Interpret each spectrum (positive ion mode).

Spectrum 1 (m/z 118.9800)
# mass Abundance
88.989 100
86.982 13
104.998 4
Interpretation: Likely inorganic or metal-containing ion. A better scan would help confirm this. Estimated probability 0.78. RT = 10.8 min

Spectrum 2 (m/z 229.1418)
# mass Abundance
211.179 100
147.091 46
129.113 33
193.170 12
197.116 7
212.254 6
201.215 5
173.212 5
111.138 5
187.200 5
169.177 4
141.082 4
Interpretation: Ion formula probably C12H21O4+. A better scan would help confirm this. Some main peaks are unassigned, so the spectrum may be mixed. RT = 10.8 min

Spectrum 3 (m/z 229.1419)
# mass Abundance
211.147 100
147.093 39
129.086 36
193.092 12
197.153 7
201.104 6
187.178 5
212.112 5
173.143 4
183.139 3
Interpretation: Ion formula probably C12H21O4+. A better scan would help confirm this. Some main peaks are unassigned, so the spectrum may be mixed. RT = 10.9 min

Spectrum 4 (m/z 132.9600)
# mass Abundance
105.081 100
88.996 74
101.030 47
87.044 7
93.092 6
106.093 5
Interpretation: Likely inorganic or metal-containing ion. A better scan would help confirm this. Estimated probability 0.78. RT = 10.9 min

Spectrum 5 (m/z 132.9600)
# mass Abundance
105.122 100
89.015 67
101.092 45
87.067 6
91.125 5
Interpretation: Likely inorganic or metal-containing ion. A better scan would help confirm this. Estimated probability 0.78. RT = 10.9 min

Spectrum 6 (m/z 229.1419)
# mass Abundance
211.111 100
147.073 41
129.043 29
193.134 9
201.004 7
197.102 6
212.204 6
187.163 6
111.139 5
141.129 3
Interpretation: Ion formula probably C12H21O4+. A better scan would help confirm this. Some main peaks are unassigned, so the spectrum may be mixed. RT = 10.8 min

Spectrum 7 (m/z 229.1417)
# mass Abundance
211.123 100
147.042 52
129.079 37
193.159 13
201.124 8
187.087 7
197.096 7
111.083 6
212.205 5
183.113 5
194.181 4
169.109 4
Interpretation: Ion formula probably C12H21O4+. A better scan would help confirm this. Some main peaks are unassigned, so the spectrum may be mixed. RT = 10.9 min

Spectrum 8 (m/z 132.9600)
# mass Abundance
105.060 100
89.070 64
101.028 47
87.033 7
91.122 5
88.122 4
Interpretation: Likely inorganic or metal-containing ion. A better scan would help confirm this. Estimated probability 0.78. RT = 10.9 min

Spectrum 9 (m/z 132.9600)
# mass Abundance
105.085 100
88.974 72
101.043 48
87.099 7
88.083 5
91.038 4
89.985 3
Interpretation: Likely inorganic or metal-containing ion. A better scan would help confirm this. Estimated probability 0.78. RT = 10.9 min

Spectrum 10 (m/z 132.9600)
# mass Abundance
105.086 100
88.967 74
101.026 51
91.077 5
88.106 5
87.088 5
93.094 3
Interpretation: Likely inorganic or metal-containing ion. A better scan would help confirm this. Estimated probability 0.78. RT = 10.9 min

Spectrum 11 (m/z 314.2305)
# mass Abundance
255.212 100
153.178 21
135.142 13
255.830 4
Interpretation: Ion formula probably C17H32NO4+. A better scan would help confirm this. Some main peaks are unassigned, so the spectrum may be mixed. RT = 10.8 min

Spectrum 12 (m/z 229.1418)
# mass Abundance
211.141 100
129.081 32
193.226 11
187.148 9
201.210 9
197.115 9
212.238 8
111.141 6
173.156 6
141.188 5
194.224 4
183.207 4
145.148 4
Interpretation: Ion formula probably C12H21O4+. A better scan would help confirm this. Some main peaks are unassigned, so the spectrum may be mixed. RT = 10.9 min

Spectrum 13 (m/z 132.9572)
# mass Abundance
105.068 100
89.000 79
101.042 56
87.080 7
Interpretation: Likely inorganic or metal-containing ion. A better scan would help confirm this. Estimated probability 0.50. RT = 10.8 min

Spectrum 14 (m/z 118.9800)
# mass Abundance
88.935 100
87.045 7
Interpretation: Likely inorganic or metal-containing ion. A better scan would help confirm this. Estimated probability 0.78. RT = 10.8 min

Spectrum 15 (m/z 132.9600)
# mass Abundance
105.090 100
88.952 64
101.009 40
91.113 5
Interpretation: Likely inorganic or metal-containing ion. A better scan would help confirm this. Estimated probability 0.78. RT = 11.0 min

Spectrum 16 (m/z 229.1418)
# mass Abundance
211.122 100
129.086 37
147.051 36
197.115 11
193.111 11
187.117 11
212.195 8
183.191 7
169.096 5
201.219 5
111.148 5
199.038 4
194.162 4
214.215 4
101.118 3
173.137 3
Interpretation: Ion formula probably C12H21O4+. A better scan would help confirm this. Some main peaks are unassigned, so the spectrum may be mixed. RT = 11.0 min

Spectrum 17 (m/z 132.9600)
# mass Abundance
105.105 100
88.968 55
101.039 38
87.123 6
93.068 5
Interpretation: Likely inorganic or metal-containing ion. A better scan would help confirm this. Estimated probability 0.78. RT = 11.0 min

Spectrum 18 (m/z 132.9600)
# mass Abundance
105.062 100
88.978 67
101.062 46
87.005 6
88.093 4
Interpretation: Likely inorganic or metal-containing ion. A better scan would help confirm this. Estimated probability 0.78. RT = 10.9 min

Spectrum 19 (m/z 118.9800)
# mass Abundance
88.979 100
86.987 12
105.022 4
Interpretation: Likely inorganic or metal-containing ion. Estimated probability 0.65. RT = 10.9 min

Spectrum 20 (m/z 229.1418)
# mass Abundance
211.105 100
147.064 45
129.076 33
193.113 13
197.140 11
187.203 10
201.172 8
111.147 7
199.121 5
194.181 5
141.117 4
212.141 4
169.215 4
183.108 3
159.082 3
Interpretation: Ion formula probably C12H21O4+. A better scan would help confirm this. Some main peaks are unassigned, so the spectrum may be mixed. RT = 10.9 min

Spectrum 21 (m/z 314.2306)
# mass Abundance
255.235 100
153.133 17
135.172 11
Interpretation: Ion formula probably C17H32NO4+. A better scan would help confirm this. Some main peaks are unassigned, so the spectrum may be mixed. RT = 10.8 min

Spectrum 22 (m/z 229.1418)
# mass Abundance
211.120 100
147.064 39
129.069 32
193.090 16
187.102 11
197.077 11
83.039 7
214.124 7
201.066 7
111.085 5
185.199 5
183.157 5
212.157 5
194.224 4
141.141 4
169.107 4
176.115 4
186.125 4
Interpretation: Ion formula probably C12H21O4+. A better scan would help confirm this. Some main peaks are unassigned, so the spectrum may be mixed. RT = 11.0 min

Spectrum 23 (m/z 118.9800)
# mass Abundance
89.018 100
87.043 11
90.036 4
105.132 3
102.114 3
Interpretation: Likely inorganic or metal-containing ion. A better scan would help confirm this. Estimated probability 0.78. RT = 10.9 min

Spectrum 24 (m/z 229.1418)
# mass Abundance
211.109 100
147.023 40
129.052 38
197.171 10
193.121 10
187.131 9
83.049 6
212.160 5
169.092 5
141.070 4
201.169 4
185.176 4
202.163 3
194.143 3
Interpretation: Composition C12H21O4+; not identified further. A better scan would help confirm this. Some main peaks are unassigned, so the spectrum may be mixed. RT = 10.9 min

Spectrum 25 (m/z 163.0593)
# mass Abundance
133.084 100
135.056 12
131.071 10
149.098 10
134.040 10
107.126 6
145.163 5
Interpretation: Ion formula probably C6H11O5+. A better scan would help confirm this. Some main peaks are unassigned, so the spectrum may be mixed. RT = 10.8 min

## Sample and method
Species: Homo sapiens
MS platform: LTQ Orbitrap Velos (Thermo Scientific)
Preparation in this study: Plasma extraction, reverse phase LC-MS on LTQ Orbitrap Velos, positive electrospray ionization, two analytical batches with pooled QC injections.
Material: maternal plasma
Data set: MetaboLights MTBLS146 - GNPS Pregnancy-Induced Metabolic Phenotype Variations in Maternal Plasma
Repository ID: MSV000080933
